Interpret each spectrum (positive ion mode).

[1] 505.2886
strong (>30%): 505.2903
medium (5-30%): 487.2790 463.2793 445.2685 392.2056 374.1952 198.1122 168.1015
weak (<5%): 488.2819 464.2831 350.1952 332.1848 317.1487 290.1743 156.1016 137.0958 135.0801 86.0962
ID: Ion C27H41N2O7+, likely [M+H]+ of C27H40N2O7; structure open. Confidence 0.77. RT = 310 s.
Peaks: 505.2903: C27H41N2O7+ (precursor); 487.2790: C27H39N2O6+; 463.2793: C25H39N2O6+; 445.2685: C25H37N2O5+; 392.2056: C21H30NO6+; 374.1952: C21H28NO5+; 350.1952: C19H28NO5+; 332.1848: C19H26NO4+; 317.1487: C17H21N2O4+; 290.1743: C17H24NO3+; 198.1122: C10H16NO3+; 168.1015: C9H14NO2+; 156.1016: C8H14NO2+; 137.0958: C9H13O+; 135.0801: C9H11O+; 86.0962: C5H12N+

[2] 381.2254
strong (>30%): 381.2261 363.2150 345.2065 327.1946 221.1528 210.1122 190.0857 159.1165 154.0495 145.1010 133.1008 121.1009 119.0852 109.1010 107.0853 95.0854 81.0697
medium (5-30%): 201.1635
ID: Ion C21H33O6+, likely [M+H]+ of C21H32O6; structure open. Confidence 0.78. RT = 311 s.
Peaks: 381.2261: C21H33O6+ (precursor); 363.2150: C21H31O5+; 327.1946: C21H27O3+; 221.1528: C14H21O2+; 201.1635: C15H21+; 159.1165: C12H15+; 145.1010: C11H13+; 133.1008: C10H13+; 119.0852: C9H11+; 109.1010: C8H13+; 107.0853: C8H11+; 95.0854: C7H11+; 81.0697: C6H9+

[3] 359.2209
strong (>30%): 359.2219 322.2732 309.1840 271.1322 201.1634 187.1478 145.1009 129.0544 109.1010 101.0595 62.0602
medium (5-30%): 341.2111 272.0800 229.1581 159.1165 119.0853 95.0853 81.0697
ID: Tentative composition C22H31O4+. Confidence 0.85. RT = 310 s.
Peaks: 359.2219: C22H31O4+ (precursor); 341.2111: C22H29O3+; 309.1840: C21H25O2+; 271.1322: C17H19O3+; 229.1581: C16H21O+; 201.1634: C15H21+; 187.1478: C14H19+; 159.1165: C12H15+; 145.1009: C11H13+; 129.0544: C6H9O3+; 119.0853: C9H11+; 109.1010: C8H13+; 101.0595: C5H9O2+; 95.0853: C7H11+; 81.0697: C6H9+

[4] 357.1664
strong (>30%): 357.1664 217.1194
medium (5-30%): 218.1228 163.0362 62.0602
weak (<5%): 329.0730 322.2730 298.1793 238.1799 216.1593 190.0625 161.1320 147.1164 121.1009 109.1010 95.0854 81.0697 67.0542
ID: Ion C19H26NaO5+, likely [M+Na]+ of C19H26O5; structure open. Confidence 0.85. RT = 311 s.
Peaks: 357.1664: C19H26NaO5+ (precursor); 217.1194: C12H18NaO2+; 163.0362: C7H8NaO3+

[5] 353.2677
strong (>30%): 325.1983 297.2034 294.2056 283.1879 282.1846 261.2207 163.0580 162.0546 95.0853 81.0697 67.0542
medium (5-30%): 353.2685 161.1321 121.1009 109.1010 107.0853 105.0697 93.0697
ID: Composition C21H37O4+; not identified further. Confidence 0.98. RT = 312 s.
Peaks: 353.2685: C21H37O4+ (precursor); 261.2207: C18H29O+; 161.1321: C12H17+; 109.1010: C8H13+; 107.0853: C8H11+; 105.0697: C8H9+; 95.0853: C7H11+; 93.0697: C7H9+; 81.0697: C6H9+; 67.0542: C5H7+

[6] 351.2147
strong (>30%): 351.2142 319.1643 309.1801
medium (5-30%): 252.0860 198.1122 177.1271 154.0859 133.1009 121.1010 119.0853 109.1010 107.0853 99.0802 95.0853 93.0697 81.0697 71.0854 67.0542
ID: Tentative composition C20H31O5+. A better scan would help confirm this. Confidence 0.73. RT = 310 s.
Peaks: 351.2142: C20H31O5+ (precursor); 177.1271: C12H17O+; 133.1009: C10H13+; 119.0853: C9H11+; 109.1010: C8H13+; 107.0853: C8H11+; 99.0802: C6H11O+; 95.0853: C7H11+; 93.0697: C7H9+; 81.0697: C6H9+; 71.0854: C5H11+; 67.0542: C5H7+

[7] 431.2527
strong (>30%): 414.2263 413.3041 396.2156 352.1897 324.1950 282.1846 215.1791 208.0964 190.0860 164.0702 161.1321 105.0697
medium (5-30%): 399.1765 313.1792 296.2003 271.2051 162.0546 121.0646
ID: Ion C24H35N2O5+, likely [M+NH4]+ of C24H31NO5; structure open. Confidence 0.80. RT = 312 s.
Peaks: 414.2263: C24H32NO5+; 396.2156: C24H30NO4+; 352.1897: C22H26NO3+; 324.1950: C21H26NO2+; 313.1792: C20H25O3+; 296.2003: C20H26NO+; 282.1846: C19H24NO+; 271.2051: C19H27O+; 215.1791: C16H23+; 208.0964: C11H14NO3+; 190.0860: C11H12NO2+; 164.0702: C9H10NO2+; 162.0546: C9H8NO2+; 161.1321: C12H17+; 121.0646: C8H9O+; 105.0697: C8H9+

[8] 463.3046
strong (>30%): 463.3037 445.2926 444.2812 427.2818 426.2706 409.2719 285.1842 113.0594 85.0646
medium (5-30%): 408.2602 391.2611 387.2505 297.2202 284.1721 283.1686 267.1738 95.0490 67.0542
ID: Ion C27H43O6+, likely [M+H]+ of C27H42O6; structure open. Likely class: Steroids and steroid derivatives. Confidence 0.81. RT = 308 s.
Peaks: 463.3037: C27H43O6+ (precursor); 445.2926: C27H41O5+; 409.2719: C27H37O3+; 391.2611: C27H35O2+; 297.2202: C21H29O+; 285.1842: C19H25O2+; 113.0594: C6H9O2+; 95.0490: C6H7O+; 85.0646: C5H9O+; 67.0542: C5H7+

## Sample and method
Species: Alternaria
MS platform: Q Exactive
Extract: ethyl acetate
Material: fungal culture extract
Time: 3 weeks
Method: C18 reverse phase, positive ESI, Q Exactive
Title: Chemical and Genetic Fungal Diversity
Tags: LCMS, ALTERNARIA
Accession: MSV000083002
